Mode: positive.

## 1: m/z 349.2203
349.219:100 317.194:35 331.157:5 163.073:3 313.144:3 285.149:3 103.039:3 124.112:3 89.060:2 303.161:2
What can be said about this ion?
Tentative composition C20H30NO4+. What was isolated is the M+1 isotope of that ion. Retention 4.9 min.

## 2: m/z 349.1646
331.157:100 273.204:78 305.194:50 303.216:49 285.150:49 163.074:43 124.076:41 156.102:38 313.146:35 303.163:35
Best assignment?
Likely formula C19H24O6 ([M+H]+, ion C19H25O6+). Retention 4.8 min.

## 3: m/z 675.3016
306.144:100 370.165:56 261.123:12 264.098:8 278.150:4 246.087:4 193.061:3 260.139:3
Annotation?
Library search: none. Ranked ion formulas (unconfirmed): C36H43N4O9+ 0.09. Retention 4.8 min.

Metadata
Source given for the study: environmental samples
Acquired on: Q Exactive
Study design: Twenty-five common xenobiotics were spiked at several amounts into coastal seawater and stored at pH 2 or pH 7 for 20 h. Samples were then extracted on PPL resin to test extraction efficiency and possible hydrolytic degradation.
Preparation in this study: Seawater spiked with xenobiotics, stored at pH 2 or pH 7 for 20 h, solid phase extraction on PPL resin, LC-MS on Q Exactive.
Dose: 100 ng
Setting: coastal seawater pier
Storage ph: 7
Material: seawater extracted on PPL resin
Treatment: xenobiotic mix spike
Time: 20 h
Project: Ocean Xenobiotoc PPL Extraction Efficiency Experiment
